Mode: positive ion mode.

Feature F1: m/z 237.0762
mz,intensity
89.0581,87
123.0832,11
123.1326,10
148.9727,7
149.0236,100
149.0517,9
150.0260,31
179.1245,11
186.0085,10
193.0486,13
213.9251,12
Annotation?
The ion is C12H13O5+. This scan alone may not settle the call. Some main peaks are unassigned, so the spectrum may be mixed. RT 209 s.

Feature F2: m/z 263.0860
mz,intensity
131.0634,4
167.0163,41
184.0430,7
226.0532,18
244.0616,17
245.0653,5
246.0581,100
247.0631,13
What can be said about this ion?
[M+NH4]+ of C10H12FNO3S, probably 4-(2-acetamidoethyl)benzenesulfonyl fluoride, CC(=O)NCCc1ccc(S(=O)(=O)F)cc1. Class: Benzene and substituted derivatives. Confidence 0.73. RT 211 s.
Ranked candidates for C10H12FNO3S [M+NH4]+: 4-(2-acetamidoethyl)benzenesulfonyl fluoride, CC(=O)NCCc1ccc(S(=O)(=O)F)cc1 (73%) | none of these (27%)
Peak assignments: 131.0634 = C5H11N2S+ | 246.0581 = C10H13FNO3S+ loss of NH3

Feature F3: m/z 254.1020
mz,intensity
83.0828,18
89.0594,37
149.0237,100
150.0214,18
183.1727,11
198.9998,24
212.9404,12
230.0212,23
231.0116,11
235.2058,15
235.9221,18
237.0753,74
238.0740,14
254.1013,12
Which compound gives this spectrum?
Tentative composition C12H16NO5+. This scan alone may not settle the call. Confidence 0.79. RT 212 s.
Peak assignments: 89.0594 = C4H9O2+ | 149.0237 = C8H5O3+ | 237.0753 = C12H13O5+ loss of NH3 | 254.1013 = C12H16NO5+ (precursor)

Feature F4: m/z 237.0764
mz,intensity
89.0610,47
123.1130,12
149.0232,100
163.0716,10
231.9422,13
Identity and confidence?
Ion C12H13O5+, likely [M+H]+ of C12H12O5; structure open. This scan alone may not settle the call. Confidence 0.82. RT 213 s.
Peak assignments: 149.0232 = C8H5O3+ loss of C4H8O2

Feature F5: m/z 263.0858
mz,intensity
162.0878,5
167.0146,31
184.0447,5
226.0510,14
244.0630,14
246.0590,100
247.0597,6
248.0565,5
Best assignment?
[M+NH4]+ of C10H12FNO3S, probably 4-(2-acetamidoethyl)benzenesulfonyl fluoride, CC(=O)NCCc1ccc(S(=O)(=O)F)cc1. Class: Benzene and substituted derivatives. Confidence 0.74. RT 214 s.
Ranked candidates for C10H12FNO3S [M+NH4]+: 4-(2-acetamidoethyl)benzenesulfonyl fluoride, CC(=O)NCCc1ccc(S(=O)(=O)F)cc1 (74%) | none of these (26%)
Peak assignments: 184.0447 = C5H11FNO3S+ loss of C5H5N | 246.0590 = C10H13FNO3S+ loss of NH3

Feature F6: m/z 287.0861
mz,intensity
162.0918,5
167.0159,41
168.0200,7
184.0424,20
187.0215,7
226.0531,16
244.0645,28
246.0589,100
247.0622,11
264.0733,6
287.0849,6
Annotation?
Tentative formulas, best first: C15H15N2O2S+ 0.19. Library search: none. RT 214 s.

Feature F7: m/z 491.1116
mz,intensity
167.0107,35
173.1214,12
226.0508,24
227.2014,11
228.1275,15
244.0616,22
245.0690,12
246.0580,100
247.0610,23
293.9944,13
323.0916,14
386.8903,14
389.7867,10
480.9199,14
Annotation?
The ion is C20H25F2N2O6S2+. This scan alone may not settle the call. Confidence 0.93. RT 214 s.

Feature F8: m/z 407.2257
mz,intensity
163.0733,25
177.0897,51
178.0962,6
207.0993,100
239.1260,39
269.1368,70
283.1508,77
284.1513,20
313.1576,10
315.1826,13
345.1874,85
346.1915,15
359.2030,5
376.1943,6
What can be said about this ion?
Tentative composition C15H31N6O7+. Confidence 0.63. RT 216 s.
Ranked candidates for C15H30N6O7 [M+H]+: COCOCN(COC)c1nc(N(CO)COC)nc(N(COC)COC)n1 (26%) | none of these (74%)
Peak assignments: 163.0733 = C6H7N6+ | 207.0993 = C8H11N6O+ | 283.1508 = C10H23N2O7+ | 345.1874 = C13H25N6O5+ loss of C2H6O2 | 359.2030 = C14H27N6O5+ loss of CH4O2

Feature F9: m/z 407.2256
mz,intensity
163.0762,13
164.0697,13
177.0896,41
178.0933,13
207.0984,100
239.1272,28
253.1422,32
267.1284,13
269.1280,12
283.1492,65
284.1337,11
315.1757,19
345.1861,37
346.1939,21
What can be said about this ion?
Tentative composition C15H31N6O7+. This scan alone may not settle the call. Confidence 0.73. RT 218 s.
Ranked candidates for C15H30N6O7 [M+H]+: COCOCN(COC)c1nc(N(CO)COC)nc(N(COC)COC)n1 (31%) | none of these (69%)
Peak assignments: 163.0762 = C10H11O2+ | 164.0697 = C9H10NO2+ | 267.1284 = C8H19N4O6+ | 283.1492 = C10H23N2O7+ | 315.1757 = C12H23N6O4+ loss of C3H8O3 | 345.1861 = C13H25N6O5+ loss of C2H6O2 | 346.1939 = C13H26N6O5+•

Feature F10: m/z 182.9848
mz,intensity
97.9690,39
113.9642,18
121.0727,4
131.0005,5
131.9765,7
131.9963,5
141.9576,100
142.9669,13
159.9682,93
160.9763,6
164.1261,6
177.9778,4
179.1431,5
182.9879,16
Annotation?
Likely inorganic or metal-containing ion. Confidence 0.80. RT 219 s.

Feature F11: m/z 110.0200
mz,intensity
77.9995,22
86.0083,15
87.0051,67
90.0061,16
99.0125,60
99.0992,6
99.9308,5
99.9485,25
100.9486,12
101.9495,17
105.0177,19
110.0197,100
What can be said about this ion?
Probably not a sample metabolite as such: magnesium adduct ion, MgC2H7O2Na+. This scan alone may not settle the call. Confidence 0.78. RT 221 s.

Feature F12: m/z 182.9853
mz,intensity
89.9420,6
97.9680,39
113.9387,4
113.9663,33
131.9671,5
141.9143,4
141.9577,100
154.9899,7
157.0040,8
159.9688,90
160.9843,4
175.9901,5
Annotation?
Likely inorganic or metal-containing ion. Confidence 0.80. RT 221 s.

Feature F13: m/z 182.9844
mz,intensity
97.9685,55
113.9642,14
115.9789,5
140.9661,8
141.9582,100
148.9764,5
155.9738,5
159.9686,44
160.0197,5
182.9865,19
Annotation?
Likely inorganic or metal-containing ion. Confidence 0.80. RT 222 s.

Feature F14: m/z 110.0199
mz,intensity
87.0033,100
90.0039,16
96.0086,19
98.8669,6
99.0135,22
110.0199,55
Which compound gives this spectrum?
Probably not a sample metabolite as such: magnesium adduct ion, MgC2H7O2Na+. This scan alone may not settle the call. Confidence 0.77. RT 223 s.

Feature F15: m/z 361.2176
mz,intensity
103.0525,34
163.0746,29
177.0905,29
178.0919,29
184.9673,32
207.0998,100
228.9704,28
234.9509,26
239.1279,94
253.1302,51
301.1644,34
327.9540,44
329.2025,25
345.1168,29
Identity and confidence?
Tentative composition C14H29N6O5+. This scan alone may not settle the call. RT 223 s.

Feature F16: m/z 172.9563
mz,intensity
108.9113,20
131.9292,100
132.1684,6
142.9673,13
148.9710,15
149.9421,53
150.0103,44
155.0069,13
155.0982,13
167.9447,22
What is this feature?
Likely inorganic or metal-containing ion. Confidence 0.80. RT 223 s.

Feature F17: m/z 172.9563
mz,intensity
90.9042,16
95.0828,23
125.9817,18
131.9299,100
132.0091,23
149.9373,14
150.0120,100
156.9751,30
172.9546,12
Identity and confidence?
Likely inorganic or metal-containing ion. This scan alone may not settle the call. Confidence 0.78. RT 224 s.

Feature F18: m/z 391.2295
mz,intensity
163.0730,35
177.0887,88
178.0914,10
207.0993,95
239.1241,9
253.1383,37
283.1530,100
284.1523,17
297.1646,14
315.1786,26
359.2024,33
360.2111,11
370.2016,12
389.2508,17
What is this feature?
[M+H]+ of C15H30N6O6, probably Hexa(methoxymethyl)melamine, COCN(COC)c1nc(N(COC)COC)nc(N(COC)COC)n1. Class: Organonitrogen compounds. Confidence 0.83. RT 225 s.
Ranked candidates for C15H30N6O6 [M+H]+: Hexa(methoxymethyl)melamine, COCN(COC)c1nc(N(COC)COC)nc(N(COC)COC)n1 (83%) | none of these (17%)
Peak assignments: 163.0730 = C6H7N6+ | 177.0887 = C7H9N6+ | 207.0993 = C8H11N6O+ | 239.1241 = C8H19N2O6+ | 253.1383 = C9H21N2O6+ | 283.1530 = C13H21N3O4+• | 359.2024 = C14H27N6O5+ loss of CH4O | 360.2111 = C14H28N6O5+•

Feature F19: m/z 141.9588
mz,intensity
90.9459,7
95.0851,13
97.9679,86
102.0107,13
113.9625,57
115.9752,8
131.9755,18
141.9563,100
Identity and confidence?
Likely inorganic or metal-containing ion. Confidence 0.80. RT 226 s.

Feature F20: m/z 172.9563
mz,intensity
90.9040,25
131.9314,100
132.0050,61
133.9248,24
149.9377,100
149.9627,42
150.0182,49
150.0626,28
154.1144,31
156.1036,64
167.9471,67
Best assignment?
Likely inorganic or metal-containing ion. Confidence 0.80. RT 226 s.

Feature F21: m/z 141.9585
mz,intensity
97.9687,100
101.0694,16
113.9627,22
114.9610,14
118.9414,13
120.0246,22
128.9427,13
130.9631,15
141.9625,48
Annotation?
Likely inorganic or metal-containing ion. Confidence 0.80. RT 228 s.

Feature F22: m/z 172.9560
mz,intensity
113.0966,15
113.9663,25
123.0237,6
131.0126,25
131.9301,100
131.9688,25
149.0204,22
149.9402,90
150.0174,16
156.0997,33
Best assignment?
Likely inorganic or metal-containing ion. This scan alone may not settle the call. Confidence 0.78. RT 228 s.

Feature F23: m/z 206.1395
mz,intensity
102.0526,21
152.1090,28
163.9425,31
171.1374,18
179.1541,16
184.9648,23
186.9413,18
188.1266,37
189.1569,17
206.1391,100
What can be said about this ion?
Tentative composition C9H20NO4+. RT 228 s.

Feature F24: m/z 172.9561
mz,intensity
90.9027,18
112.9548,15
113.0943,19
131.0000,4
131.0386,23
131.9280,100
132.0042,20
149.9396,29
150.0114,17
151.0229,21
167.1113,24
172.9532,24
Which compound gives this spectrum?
Likely inorganic or metal-containing ion. Confidence 0.80. RT 229 s.

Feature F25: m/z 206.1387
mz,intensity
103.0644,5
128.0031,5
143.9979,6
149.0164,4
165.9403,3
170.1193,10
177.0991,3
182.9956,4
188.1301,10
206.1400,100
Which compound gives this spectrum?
Tentative composition C9H20NO4+. RT 230 s.

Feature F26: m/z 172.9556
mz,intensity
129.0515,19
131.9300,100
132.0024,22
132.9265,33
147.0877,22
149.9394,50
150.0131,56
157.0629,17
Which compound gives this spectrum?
Likely inorganic or metal-containing ion. Confidence 0.80. RT 231 s.

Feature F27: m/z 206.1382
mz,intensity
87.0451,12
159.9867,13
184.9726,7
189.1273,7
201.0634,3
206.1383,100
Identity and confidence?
Tentative composition C9H20NO4+. This scan alone may not settle the call. RT 232 s.

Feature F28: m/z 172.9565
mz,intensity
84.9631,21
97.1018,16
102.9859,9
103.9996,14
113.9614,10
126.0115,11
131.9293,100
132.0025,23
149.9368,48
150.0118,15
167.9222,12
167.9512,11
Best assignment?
Likely inorganic or metal-containing ion. Confidence 0.80. RT 232 s.

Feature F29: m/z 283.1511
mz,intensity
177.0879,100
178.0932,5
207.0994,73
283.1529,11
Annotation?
Tentative composition C11H19N6O3+. Possibly formed in the source. Confidence 0.86. RT 235 s.
Peak assignments: 177.0879 = C7H9N6+ | 207.0994 = C8H11N6O+ loss of C3H8O2 | 283.1529 = C11H19N6O3+ (precursor)

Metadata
Species: Homo sapiens
Acquired on: maXis
Study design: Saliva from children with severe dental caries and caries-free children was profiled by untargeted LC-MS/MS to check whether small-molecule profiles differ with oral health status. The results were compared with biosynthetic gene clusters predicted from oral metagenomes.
Material: saliva
Extract: methanol-water (4:1)
Method: C18 reverse phase, ESI positive, maXis
Dentition stage: Mixed
Clinical group: severe dental caries
Project: Children Saliva
Keywords: Saliva Childhood Caries Health
